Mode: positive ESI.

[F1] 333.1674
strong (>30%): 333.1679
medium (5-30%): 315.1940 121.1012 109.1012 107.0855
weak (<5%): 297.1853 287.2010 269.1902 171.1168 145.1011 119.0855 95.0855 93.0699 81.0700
Likely formula C17H26O5 ([M+Na]+, ion C17H26NaO5+). This ion alone may not settle the call. Eluted at 9.3 min.
Peaks:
  333.1679: C17H26NaO5+ (precursor)
  171.1168: C13H15+
  145.1011: C11H13+
  121.1012: C9H13+
  119.0855: C9H11+
  109.1012: C8H13+
  107.0855: C8H11+
  95.0855: C7H11+
  93.0699: C7H9+
  81.0700: C6H9+

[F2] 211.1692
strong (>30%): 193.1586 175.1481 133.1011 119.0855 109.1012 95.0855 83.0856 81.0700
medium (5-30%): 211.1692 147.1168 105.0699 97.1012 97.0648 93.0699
Probably FA 13:1;O, C13H24O3, as [M+H-H2O]+. Eluted at 9.4 min.
Peaks:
  211.1692: C13H23O2+ (precursor)
  193.1586: C13H21O+ loss of H2O
  175.1481: C13H19+ loss of 2 H2O
  147.1168: C11H15+ loss of C2H8O2
  133.1011: C10H13+ loss of C3H10O2
  109.1012: C8H13+
  105.0699: C8H9+
  97.1012: C7H13+
  97.0648: C6H9O+
  95.0855: C7H11+
  93.0699: C7H9+
  83.0856: C6H11+
  81.0700: C6H9+

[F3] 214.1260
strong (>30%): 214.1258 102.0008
[M+H]+ of C11H19NOS, probably Octhilinone, CCCCCCCCn1sccc1=O. This scan alone may not settle the call. Eluted at 9.5 min.
Structure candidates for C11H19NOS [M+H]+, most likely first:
  Octhilinone, CCCCCCCCn1sccc1=O (0.86)
  other (0.14)
Peaks:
  214.1258: C11H20NOS+ (precursor)
  102.0008: C3H4NOS+

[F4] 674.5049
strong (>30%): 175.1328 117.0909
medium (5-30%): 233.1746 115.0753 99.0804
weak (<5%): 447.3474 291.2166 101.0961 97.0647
[M+NH4]+ of C33H68O12, probably PPG (11), CC(O)COC(C)COC(C)COC(C)COC(C)COC(C)COC(C)COC(C)COC(C)COC(C)COC(C)CO. Eluted at 9.5 min.
Structure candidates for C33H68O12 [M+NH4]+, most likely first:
  PPG (11), CC(O)COC(C)COC(C)COC(C)COC(C)COC(C)COC(C)COC(C)COC(C)COC(C)COC(C)CO (0.71)
  other (0.29)
Peaks:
  233.1746: C12H25O4+
  175.1328: C9H19O3+
  117.0909: C6H13O2+
  115.0753: C6H11O2+
  101.0961: C6H13O+
  99.0804: C6H11O+

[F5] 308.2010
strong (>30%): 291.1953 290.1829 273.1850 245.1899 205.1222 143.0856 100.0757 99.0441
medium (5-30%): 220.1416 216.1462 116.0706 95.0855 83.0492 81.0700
Fragments with one fitting formula: 143.0856 C11H11+, 116.0706 C5H10NO2+, 100.0757 C5H10NO+, 99.0441 C5H7O2+, 95.0855 C7H11+, 83.0492 C5H7O+, 81.0700 C6H9+. Eluted at 9.6 min.

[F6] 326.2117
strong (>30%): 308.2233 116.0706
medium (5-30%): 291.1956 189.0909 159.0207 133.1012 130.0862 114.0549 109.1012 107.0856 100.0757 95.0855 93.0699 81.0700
Likely formula C21H27NO2 ([M+H]+, ion C21H28NO2+). This scan alone may not settle the call. Eluted at 9.6 min.
Peaks:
  189.0909: C12H13O2+
  133.1012: C10H13+
  130.0862: C6H12NO2+
  116.0706: C5H10NO2+
  114.0549: C5H8NO2+
  109.1012: C8H13+
  107.0856: C8H11+
  100.0757: C5H10NO+
  95.0855: C7H11+
  93.0699: C7H9+
  81.0700: C6H9+

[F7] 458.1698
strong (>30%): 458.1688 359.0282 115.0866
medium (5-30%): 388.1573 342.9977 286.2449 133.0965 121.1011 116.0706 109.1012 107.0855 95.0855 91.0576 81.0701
Reads as siloxane background ion. This scan alone may not settle the call. Eluted at 9.6 min.

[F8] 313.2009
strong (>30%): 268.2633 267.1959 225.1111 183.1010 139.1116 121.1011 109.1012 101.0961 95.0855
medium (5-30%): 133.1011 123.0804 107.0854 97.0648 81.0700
Likely formula C17H28O5 ([M+H]+, ion C17H29O5+). Eluted at 9.7 min.
Peaks:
  267.1959: C16H27O3+ loss of CH2O2
  225.1111: C12H17O4+ loss of C5H12O
  183.1010: C10H15O3+
  139.1116: C9H15O+
  133.1011: C10H13+
  123.0804: C8H11O+
  121.1011: C9H13+
  109.1012: C8H13+
  107.0854: C8H11+
  101.0961: C6H13O+
  97.0648: C6H9O+
  95.0855: C7H11+
  81.0700: C6H9+

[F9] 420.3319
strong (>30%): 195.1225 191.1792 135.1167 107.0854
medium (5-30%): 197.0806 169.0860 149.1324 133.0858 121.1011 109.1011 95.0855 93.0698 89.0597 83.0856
Likely formula C22H42O6 ([M+NH4]+, ion C22H46NO6+). Eluted at 9.7 min.
Peaks:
  197.0806: C10H13O4+
  195.1225: C8H19O5+
  191.1792: C14H23+
  169.0860: C9H13O3+
  149.1324: C11H17+
  135.1167: C10H15+
  121.1011: C9H13+
  109.1011: C8H13+
  107.0854: C8H11+
  95.0855: C7H11+
  93.0698: C7H9+
  83.0856: C6H11+

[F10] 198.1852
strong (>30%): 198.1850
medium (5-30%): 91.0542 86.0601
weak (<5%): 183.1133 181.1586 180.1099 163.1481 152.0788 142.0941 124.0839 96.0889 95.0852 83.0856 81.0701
Likely formula C12H23NO ([M+H]+, ion C12H24NO+). Eluted at 9.7 min.
Peaks:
  198.1850: C12H24NO+ (precursor)
  181.1586: C12H21O+ loss of NH3
  163.1481: C12H19+ loss of H2O + NH3
  95.0852: C7H11+
  91.0542: C7H7+
  86.0601: C4H8NO+
  83.0856: C6H11+
  81.0701: C6H9+

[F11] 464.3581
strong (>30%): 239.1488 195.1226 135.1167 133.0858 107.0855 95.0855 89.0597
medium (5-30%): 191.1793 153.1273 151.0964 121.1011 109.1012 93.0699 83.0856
Likely formula C24H46O7 ([M+NH4]+, ion C24H50NO7+). This scan alone may not settle the call. Eluted at 9.7 min.
Peaks:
  239.1488: C10H23O6+
  195.1226: C8H19O5+
  191.1793: C14H23+
  153.1273: C10H17O+
  151.0964: C6H15O4+
  135.1167: C10H15+
  121.1011: C9H13+
  109.1012: C8H13+
  107.0855: C8H11+
  95.0855: C7H11+
  93.0699: C7H9+
  83.0856: C6H11+

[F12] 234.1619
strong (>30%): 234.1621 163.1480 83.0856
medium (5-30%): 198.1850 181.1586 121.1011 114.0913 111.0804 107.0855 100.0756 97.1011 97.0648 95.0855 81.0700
Tentatively 12-chlorododecanamide, NC(=O)CCCCCCCCCCCCl or a related isomer (C12H24ClNO, [M+H]+). Eluted at 9.8 min.
Structure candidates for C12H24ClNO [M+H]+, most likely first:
  12-chlorododecanamide, NC(=O)CCCCCCCCCCCCl (0.68)
  other (0.32)
Peaks:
  234.1621: C12H25ClNO+ (precursor)
  198.1850: C12H24NO+ loss of HCl
  121.1011: C9H13+
  114.0913: C6H12NO+
  111.0804: C7H11O+
  107.0855: C8H11+
  100.0756: C5H10NO+
  97.1011: C7H13+
  97.0648: C6H9O+
  95.0855: C7H11+
  83.0856: C6H11+
  81.0700: C6H9+

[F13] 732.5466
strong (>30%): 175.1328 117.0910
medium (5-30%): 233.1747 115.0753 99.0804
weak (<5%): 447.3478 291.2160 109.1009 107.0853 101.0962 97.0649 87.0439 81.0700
Tentatively PPG (12), CC(O)COC(C)COC(C)COC(C)COC(C)COC(C)COC(C)COC(C)COC(C)COC(C)COC(C)COC(C)CO (C36H74O13, [M+NH4]+). Class: Organooxygen compounds. Eluted at 9.9 min.
Structure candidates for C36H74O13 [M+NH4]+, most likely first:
  PPG (12), CC(O)COC(C)COC(C)COC(C)COC(C)COC(C)COC(C)COC(C)COC(C)COC(C)COC(C)COC(C)CO (0.68)
  OCCCOCCCOCCCOCCCOCCCOCCCOCCCOCCCOCCCOCCCOCCCOCCCO (0.05)
  other (0.27)
Peaks:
  233.1747: C12H25O4+
  175.1328: C9H19O3+
  117.0910: C6H13O2+
  115.0753: C6H11O2+
  101.0962: C6H13O+
  99.0804: C6H11O+

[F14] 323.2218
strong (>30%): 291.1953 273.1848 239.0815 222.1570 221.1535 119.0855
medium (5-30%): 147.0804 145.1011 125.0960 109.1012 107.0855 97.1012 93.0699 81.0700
Composition C19H31O4+; not identified further. Eluted at 9.9 min.
Peaks:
  291.1953: C18H27O3+ loss of CH4O
  273.1848: C18H25O2+ loss of CH6O2
  221.1535: C14H21O2+
  147.0804: C10H11O+
  145.1011: C11H13+
  125.0960: C8H13O+
  119.0855: C9H11+
  109.1012: C8H13+
  107.0855: C8H11+
  97.1012: C7H13+
  93.0699: C7H9+
  81.0700: C6H9+

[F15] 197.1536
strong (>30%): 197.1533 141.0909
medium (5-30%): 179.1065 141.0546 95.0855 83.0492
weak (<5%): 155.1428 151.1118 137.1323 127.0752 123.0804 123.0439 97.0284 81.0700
Likely formula C12H20O2 ([M+H]+, ion C12H21O2+). Eluted at 9.9 min.
Peaks:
  197.1533: C12H21O2+ (precursor)
  141.0909: C8H13O2+ loss of C4H8
  137.1323: C10H17+ loss of C2H4O2
  127.0752: C7H11O2+ loss of C5H10
  95.0855: C7H11+
  83.0492: C5H7O+

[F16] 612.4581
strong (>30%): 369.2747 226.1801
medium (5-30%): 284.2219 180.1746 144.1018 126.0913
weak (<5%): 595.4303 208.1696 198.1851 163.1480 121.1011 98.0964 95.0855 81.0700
Tentative composition C33H62N3O7+. Eluted at 10.0 min.
Peaks:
  369.2747: C20H37N2O4+
  284.2219: C16H30NO3+
  226.1801: C13H24NO2+
  180.1746: C12H22N+
  163.1480: C12H19+
  144.1018: C7H14NO2+
  126.0913: C7H12NO+
  98.0964: C6H12N+

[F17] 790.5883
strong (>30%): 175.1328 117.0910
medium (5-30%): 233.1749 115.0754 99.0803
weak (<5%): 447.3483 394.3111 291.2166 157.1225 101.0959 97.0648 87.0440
[M+NH4]+ of C39H80O14, probably CC(O)COC(C)COC(C)COC(C)COC(C)COC(C)COC(C)COC(C)COC(C)COC(C)COC(C)COC(C)COC(C)CO. Class: Organooxygen compounds. Eluted at 10.1 min.
Structure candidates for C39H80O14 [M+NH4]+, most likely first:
  CC(O)COC(C)COC(C)COC(C)COC(C)COC(C)COC(C)COC(C)COC(C)COC(C)COC(C)COC(C)COC(C)CO (0.76)
  other (0.24)
Peaks:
  233.1749: C12H25O4+
  175.1328: C9H19O3+
  117.0910: C6H13O2+
  115.0754: C6H11O2+
  101.0959: C6H13O+
  99.0803: C6H11O+

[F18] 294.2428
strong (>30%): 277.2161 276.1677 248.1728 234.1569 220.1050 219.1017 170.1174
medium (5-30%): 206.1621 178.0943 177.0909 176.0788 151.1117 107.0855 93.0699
Tentative composition C18H32NO2+. Much of the strong signal is not assigned to this ion. Eluted at 10.1 min.

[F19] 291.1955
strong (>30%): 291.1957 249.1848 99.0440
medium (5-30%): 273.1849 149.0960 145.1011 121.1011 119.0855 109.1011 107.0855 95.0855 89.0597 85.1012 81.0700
Composition C18H27O3+; not identified further. This scan alone may not settle the call. Eluted at 10.2 min.
Peaks:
  291.1957: C18H27O3+ (precursor)
  273.1849: C18H25O2+ loss of H2O
  249.1848: C16H25O2+ loss of C2H2O
  149.0960: C10H13O+
  145.1011: C11H13+
  121.1011: C9H13+
  119.0855: C9H11+
  109.1011: C8H13+
  107.0855: C8H11+
  99.0440: C5H7O2+
  95.0855: C7H11+
  85.1012: C6H13+
  81.0700: C6H9+

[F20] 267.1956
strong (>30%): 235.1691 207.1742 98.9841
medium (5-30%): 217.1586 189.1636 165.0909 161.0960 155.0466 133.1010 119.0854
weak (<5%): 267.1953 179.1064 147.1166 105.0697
Likely formula C16H26O3 ([M+H]+, ion C16H27O3+). This scan alone may not settle the call. Eluted at 10.2 min.
Peaks:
  267.1953: C16H27O3+ (precursor)
  235.1691: C15H23O2+ loss of CH4O
  217.1586: C15H21O+ loss of CH6O2
  207.1742: C14H23O+ loss of C2H4O2
  189.1636: C14H21+ loss of C2H6O3
  165.0909: C10H13O2+
  147.1166: C11H15+
  133.1010: C10H13+
  119.0854: C9H11+

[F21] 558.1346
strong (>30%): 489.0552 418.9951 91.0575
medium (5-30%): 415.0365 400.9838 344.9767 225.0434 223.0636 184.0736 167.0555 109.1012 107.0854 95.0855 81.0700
Reads as siloxane background ion. This scan alone may not settle the call. Eluted at 10.2 min.

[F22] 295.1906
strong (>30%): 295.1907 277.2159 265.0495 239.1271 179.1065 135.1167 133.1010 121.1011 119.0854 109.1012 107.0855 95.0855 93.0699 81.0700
Composition C17H27O4+; not identified further. Eluted at 10.3 min.
Peaks:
  295.1907: C17H27O4+ (precursor)
  239.1271: C13H19O4+ loss of C4H8
  179.1065: C11H15O2+
  135.1167: C10H15+
  133.1010: C10H13+
  121.1011: C9H13+
  119.0854: C9H11+
  109.1012: C8H13+
  107.0855: C8H11+
  95.0855: C7H11+
  93.0699: C7H9+
  81.0700: C6H9+

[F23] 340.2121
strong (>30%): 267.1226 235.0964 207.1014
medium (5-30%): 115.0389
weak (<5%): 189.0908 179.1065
Tentative composition C18H30NO5+. Eluted at 10.3 min.
Peaks:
  267.1226: C14H19O5+ loss of C4H11N
  207.1014: C12H15O3+
  115.0389: C5H7O3+

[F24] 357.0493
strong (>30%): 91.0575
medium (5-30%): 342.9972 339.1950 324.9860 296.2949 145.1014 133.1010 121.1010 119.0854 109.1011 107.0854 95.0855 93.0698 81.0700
Fragments with one fitting formula: 145.1014 C11H13+, 133.1010 C10H13+, 121.1010 C9H13+, 119.0854 C9H11+, 109.1011 C8H13+, 107.0854 C8H11+, 95.0855 C7H11+, 93.0698 C7H9+, 81.0700 C6H9+. Eluted at 10.3 min.

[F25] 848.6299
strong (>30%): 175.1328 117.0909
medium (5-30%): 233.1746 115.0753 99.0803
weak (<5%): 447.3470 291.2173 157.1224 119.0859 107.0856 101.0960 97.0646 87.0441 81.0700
[M+NH4]+ of C42H86O15, probably CC(O)COC(C)COC(C)COC(C)COC(C)COC(C)COC(C)COC(C)COC(C)COC(C)COC(C)COC(C)COC(C)COC(C)CO. Class: Organooxygen compounds. Eluted at 10.3 min.
Structure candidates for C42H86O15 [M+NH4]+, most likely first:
  CC(O)COC(C)COC(C)COC(C)COC(C)COC(C)COC(C)COC(C)COC(C)COC(C)COC(C)COC(C)COC(C)COC(C)CO (0.78)
  other (0.22)
Peaks:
  233.1746: C12H25O4+
  175.1328: C9H19O3+
  157.1224: C9H17O2+
  117.0909: C6H13O2+
  115.0753: C6H11O2+
  101.0960: C6H13O+
  99.0803: C6H11O+
  87.0441: C4H7O2+

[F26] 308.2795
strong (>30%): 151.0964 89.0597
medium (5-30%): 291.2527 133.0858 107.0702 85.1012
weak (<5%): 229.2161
Tentatively 2-[2-(2-decoxyethoxy)ethoxy]ethanol, CCCCCCCCCCOCCOCCOCCO or a related isomer (C16H34O4, [M+NH4]+). Class: Organooxygen compounds. Eluted at 10.4 min.
Structure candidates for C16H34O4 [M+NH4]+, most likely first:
  2-[2-(2-decoxyethoxy)ethoxy]ethanol, CCCCCCCCCCOCCOCCOCCO (0.56)
  2-[2-[2-(8-methylnonoxy)ethoxy]ethoxy]ethanol, CC(C)CCCCCCCOCCOCCOCCO (0.11)
  other (0.33)
Peaks:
  291.2527: C16H35O4+ loss of NH3
  151.0964: C6H15O4+
  107.0702: C4H11O3+
  85.1012: C6H13+

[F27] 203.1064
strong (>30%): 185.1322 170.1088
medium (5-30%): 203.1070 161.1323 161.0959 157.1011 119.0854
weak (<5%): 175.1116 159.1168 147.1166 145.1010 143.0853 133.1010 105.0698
Composition C13H15O2+; not identified further. Eluted at 10.4 min.

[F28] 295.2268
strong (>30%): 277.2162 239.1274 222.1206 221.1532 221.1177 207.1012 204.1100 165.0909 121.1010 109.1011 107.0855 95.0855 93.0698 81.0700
Composition C18H31O3+; not identified further. Eluted at 10.4 min.
Peaks:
  277.2162: C18H29O2+ loss of H2O
  221.1532: C14H21O2+ loss of C4H10O
  165.0909: C10H13O2+
  121.1010: C9H13+
  109.1011: C8H13+
  107.0855: C8H11+
  95.0855: C7H11+
  93.0698: C7H9+
  81.0700: C6H9+

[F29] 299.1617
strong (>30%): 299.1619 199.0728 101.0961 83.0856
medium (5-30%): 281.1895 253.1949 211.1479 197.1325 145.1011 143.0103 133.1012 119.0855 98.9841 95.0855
Likely Bis(2-butoxyethyl) hydrogen phosphate, CCCCOCCOP(=O)(O)OCCOCCCC or a close isomer (C12H27O6P, [M+H]+). Class: Organic phosphoric acids and derivatives. Eluted at 10.4 min.
Structure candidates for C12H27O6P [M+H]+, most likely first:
  Bis(2-butoxyethyl) hydrogen phosphate, CCCCOCCOP(=O)(O)OCCOCCCC (0.31)
  other (0.69)
Peaks:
  299.1619: C12H28O6P+ (precursor)
  199.0728: C6H16O5P+
  145.1011: C11H13+
  143.0103: C2H8O5P+
  133.1012: C10H13+
  119.0855: C9H11+
  101.0961: C6H13O+
  98.9841: H4O4P+
  95.0855: C7H11+
  83.0856: C6H11+

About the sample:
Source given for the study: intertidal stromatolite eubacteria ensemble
MS platform: Q Exactive
Preparation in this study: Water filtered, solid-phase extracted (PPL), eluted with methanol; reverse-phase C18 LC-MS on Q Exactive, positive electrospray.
This injection: method: C18 reverse phase, positive ESI, Q Exactive; setting: stromatolite barrage pool; material: pool water (dissolved organic matter); site: S2
Study: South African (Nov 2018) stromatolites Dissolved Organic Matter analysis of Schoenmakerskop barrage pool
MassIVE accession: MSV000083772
